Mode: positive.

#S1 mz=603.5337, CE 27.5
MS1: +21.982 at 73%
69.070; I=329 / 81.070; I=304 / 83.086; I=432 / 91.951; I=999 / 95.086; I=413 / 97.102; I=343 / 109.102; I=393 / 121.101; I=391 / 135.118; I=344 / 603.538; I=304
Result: Ion formula probably C39H71O4+. This spectrum alone may not be enough to confirm it. (p = 0.61). Retention 1173 s.
Annotated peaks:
  m/z 69.070 C5H9+
  m/z 81.070 C6H9+
  m/z 83.086 C6H11+
  m/z 95.086 C7H11+
  m/z 97.102 C7H13+
  m/z 109.102 C8H13+
  m/z 121.101 C9H13+
  m/z 135.118 C10H15+
  m/z 603.538 C39H71O4+ precursor

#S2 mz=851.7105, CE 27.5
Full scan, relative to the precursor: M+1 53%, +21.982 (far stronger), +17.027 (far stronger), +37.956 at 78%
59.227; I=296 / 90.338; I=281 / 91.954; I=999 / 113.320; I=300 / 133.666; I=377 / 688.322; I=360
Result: Ion formula C55H95O6+; adduct and structure open. This ion alone may not settle the call. Some main peaks are unassigned, so the spectrum may be mixed. Retention 1173 s.

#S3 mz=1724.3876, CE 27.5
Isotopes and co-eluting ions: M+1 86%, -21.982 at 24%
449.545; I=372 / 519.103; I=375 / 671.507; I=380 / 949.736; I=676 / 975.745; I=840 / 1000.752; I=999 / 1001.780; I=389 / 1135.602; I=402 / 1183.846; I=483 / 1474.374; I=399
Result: Ion formula C110H188NaO12+; adduct and structure open. This ion alone may not settle the call. Some main peaks are unassigned, so the spectrum may be mixed. Retention 1175 s.

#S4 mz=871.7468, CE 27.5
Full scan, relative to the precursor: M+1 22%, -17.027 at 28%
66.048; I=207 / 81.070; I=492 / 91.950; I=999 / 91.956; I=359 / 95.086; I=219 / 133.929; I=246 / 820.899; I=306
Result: Ion formula probably C54H99N2O6+. This ion alone may not settle the call. Some main peaks are unassigned, so the spectrum may be mixed. Retention 1175 s.

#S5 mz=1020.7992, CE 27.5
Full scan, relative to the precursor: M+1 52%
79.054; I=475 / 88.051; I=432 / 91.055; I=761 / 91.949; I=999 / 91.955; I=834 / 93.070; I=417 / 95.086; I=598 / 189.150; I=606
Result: Ion formula C67H106NO6+; adduct and structure open. Likely class: Glycerolipids. This scan alone may not settle the call. (p = 0.94). Retention 1175 s.
Annotated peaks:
  m/z 79.054 C6H7+
  m/z 91.055 C7H7+
  m/z 93.070 C7H9+
  m/z 95.086 C7H11+
  m/z 189.150 C10H21O3+

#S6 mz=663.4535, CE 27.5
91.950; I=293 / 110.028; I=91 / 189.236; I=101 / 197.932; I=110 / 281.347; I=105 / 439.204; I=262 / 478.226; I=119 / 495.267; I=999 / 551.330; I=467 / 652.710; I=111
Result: Likely Tris(2,4-di-tert-butylphenyl)phosphate, CC(C)(C)c1ccc(OP(=O)(Oc2ccc(C(C)(C)C)cc2C(C)(C)C)Oc2ccc(C(C)(C)C)cc2C(C)(C)C)c(C(C)(C)C)c1 (C42H63O4P, [M+H]+). (p = 0.74). Retention 1175 s.
Annotated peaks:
  m/z 439.204 C26H32O4P+
  m/z 495.267 C30H40O4P+ (loss of C12H24)
  m/z 551.330 C34H48O4P+ (loss of C8H16)
Candidates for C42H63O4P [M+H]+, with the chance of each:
  Tris(2,4-di-tert-butylphenyl)phosphate, CC(C)(C)c1ccc(OP(=O)(Oc2ccc(C(C)(C)C)cc2C(C)(C)C)Oc2ccc(C(C)(C)C)cc2C(C)(C)C)c(C(C)(C)C)c1, p=0.74
  tris(3,5-ditert-butylphenyl) phosphate, CC(C)(C)c1cc(OP(=O)(Oc2cc(C(C)(C)C)cc(C(C)(C)C)c2)Oc2cc(C(C)(C)C)cc(C(C)(C)C)c2)cc(C(C)(C)C)c1, p=0.04
  other, p=0.22

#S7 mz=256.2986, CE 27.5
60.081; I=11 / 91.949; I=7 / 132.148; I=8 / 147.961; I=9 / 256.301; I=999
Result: Ion formula probably C17H38N+. Retention 1175 s.

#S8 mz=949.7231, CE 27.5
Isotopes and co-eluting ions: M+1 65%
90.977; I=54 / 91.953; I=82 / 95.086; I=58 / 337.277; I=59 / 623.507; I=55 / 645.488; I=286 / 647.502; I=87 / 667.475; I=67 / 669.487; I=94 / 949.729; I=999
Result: Ion C61H98NaO6+, likely [M+Na]+ of C61H98O6; structure open. Likely class: Glycerolipids. This scan alone may not settle the call. (p = 0.74). Retention 1177 s.
Annotated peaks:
  m/z 95.086 C7H11+
  m/z 337.277 C21H37O3+
  m/z 949.729 C61H98NaO6+ precursor

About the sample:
Acquired on: Thermo Q Exactive Orbitrap
Study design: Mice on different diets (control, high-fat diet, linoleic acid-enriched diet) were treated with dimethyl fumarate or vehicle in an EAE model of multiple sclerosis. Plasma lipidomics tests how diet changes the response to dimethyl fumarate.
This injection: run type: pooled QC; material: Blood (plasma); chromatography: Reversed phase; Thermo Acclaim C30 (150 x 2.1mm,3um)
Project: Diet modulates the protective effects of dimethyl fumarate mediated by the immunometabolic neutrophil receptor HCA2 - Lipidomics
